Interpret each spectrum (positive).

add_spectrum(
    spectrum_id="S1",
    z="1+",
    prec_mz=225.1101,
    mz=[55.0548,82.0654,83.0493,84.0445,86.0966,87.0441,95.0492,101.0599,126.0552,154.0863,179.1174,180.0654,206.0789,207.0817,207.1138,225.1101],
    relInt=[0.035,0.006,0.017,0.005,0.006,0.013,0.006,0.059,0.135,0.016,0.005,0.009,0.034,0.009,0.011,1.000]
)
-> Ion formula C10H18NaO4+; adduct and structure open. This ion alone may not settle the call. RT 38 s.

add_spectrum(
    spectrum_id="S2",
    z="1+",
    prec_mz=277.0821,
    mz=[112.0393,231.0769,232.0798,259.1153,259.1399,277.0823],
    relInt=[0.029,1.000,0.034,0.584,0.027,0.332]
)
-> Ion formula probably C13H13N2O5+. Estimated probability 0.66. RT 37 s.
Peak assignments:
m/z 277.0823 precursor
m/z 231.0769 C12H11N2O3+

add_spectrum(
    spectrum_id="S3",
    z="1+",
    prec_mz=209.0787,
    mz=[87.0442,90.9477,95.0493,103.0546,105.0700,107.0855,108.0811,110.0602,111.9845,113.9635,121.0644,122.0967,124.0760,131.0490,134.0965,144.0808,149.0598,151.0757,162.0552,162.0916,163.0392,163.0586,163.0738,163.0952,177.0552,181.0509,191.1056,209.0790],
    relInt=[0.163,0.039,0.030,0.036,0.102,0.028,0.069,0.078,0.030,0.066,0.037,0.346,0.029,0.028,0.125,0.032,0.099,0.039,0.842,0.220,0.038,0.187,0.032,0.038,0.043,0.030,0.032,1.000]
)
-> Ion formula C9H14NaO4+; adduct and structure open. This ion alone may not settle the call. RT 42 s.

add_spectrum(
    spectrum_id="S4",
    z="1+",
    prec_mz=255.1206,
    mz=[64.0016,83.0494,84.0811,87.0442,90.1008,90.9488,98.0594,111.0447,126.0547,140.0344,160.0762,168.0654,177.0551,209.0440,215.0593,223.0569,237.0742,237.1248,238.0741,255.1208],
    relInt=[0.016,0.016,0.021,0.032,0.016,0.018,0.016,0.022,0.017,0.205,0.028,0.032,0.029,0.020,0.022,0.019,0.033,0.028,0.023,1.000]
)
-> Fragments with one fitting formula: 87.0442 C4H7O2+, 84.0811 C5H10N+, 83.0494 C5H7O+. No formula scored well. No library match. RT 40 s.

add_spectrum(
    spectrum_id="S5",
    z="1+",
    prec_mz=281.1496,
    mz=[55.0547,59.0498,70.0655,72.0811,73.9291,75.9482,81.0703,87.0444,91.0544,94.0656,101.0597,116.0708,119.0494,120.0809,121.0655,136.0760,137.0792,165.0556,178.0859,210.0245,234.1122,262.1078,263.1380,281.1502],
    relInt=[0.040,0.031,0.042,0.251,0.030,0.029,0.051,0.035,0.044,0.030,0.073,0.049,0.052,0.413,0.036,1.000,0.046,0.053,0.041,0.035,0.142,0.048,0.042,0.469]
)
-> Tentatively Val-Tyr, CC(C)C(N)C(=O)NC(Cc1ccc(O)cc1)C(=O)O or a related isomer (C14H20N2O4, [M+H]+). Estimated probability 0.65. RT 37 s.
Peak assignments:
m/z 281.1502 precursor
m/z 234.1122 C13H16NO3+
m/z 178.0859 C10H12NO2+
m/z 165.0556 C9H9O3+
m/z 136.0760 C8H10NO+
m/z 120.0809 C8H10N+
m/z 119.0494 C8H7O+
m/z 116.0708 C5H10NO2+
m/z 101.0597 C5H9O2+
m/z 91.0544 C7H7+
m/z 81.0703 C6H9+
m/z 72.0811 C4H10N+
m/z 70.0655 C4H8N+
Possible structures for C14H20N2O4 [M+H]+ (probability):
Val-Tyr, CC(C)C(N)C(=O)NC(Cc1ccc(O)cc1)C(=O)O: 0.21
Tyrosyl-Valine, CC(C)C(NC(=O)C(N)Cc1ccc(O)cc1)C(=O)O: 0.05
something else: 0.74

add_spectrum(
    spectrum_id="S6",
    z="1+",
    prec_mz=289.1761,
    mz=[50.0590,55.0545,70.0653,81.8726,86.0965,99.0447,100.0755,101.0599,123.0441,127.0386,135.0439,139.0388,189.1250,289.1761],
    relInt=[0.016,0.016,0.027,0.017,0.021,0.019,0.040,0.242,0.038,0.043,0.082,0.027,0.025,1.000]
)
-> Ion formula probably C13H25N2O5+. Estimated probability 0.51. RT 39 s.
Peak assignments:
m/z 289.1761 precursor
m/z 139.0388 C7H7O3+
m/z 135.0439 C8H7O2+
m/z 127.0386 C6H7O3+
m/z 123.0441 C7H7O2+
m/z 101.0599 C5H9O2+
m/z 100.0755 C5H10NO+
m/z 99.0447 C5H7O2+
m/z 86.0965 C5H12N+
m/z 70.0653 C4H8N+
m/z 55.0545 C4H7+

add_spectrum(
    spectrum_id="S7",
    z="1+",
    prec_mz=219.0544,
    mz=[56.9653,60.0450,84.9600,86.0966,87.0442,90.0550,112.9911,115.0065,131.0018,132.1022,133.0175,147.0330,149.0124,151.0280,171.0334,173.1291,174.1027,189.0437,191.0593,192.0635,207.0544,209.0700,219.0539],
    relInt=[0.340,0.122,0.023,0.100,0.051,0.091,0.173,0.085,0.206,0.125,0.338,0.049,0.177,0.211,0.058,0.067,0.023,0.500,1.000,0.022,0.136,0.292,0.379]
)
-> Reads as calcium adduct ion (CaC7H15O5+). Estimated probability 0.96. RT 36 s.

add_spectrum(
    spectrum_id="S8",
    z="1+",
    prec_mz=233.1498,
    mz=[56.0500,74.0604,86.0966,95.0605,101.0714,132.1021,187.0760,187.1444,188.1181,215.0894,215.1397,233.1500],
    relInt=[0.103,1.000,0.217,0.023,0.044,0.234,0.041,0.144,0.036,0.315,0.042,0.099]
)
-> Likely formula C10H20N2O4 ([M+H]+, ion C10H21N2O4+). Class: Carboxylic acids and derivatives. Estimated probability 0.97. RT 36 s.
Peak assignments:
m/z 233.1500 precursor
m/z 215.1397 C10H19N2O3+
m/z 187.1444 C9H19N2O2+
m/z 132.1021 C6H14NO2+
m/z 101.0714 C4H9N2O+
m/z 86.0966 C5H12N+
m/z 74.0604 C3H8NO+
m/z 56.0500 C3H6N+
Possible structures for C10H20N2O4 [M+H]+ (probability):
Threonylleucine, CC(C)CC(NC(=O)C(N)C(C)O)C(=O)O: 0.30
Thr-Ile, CCC(C)C(NC(=O)C(N)C(C)O)C(=O)O: 0.10
something else: 0.60

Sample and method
Organism: Homo sapiens
MS platform: Q Exactive
Study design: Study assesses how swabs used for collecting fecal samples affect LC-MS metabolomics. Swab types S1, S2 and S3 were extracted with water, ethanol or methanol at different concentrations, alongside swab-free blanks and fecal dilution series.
Material: feces
Method: C18 RP-UHPLC Q Exactive positive
Extract: 90% ethanol
Swab type: S2
Study: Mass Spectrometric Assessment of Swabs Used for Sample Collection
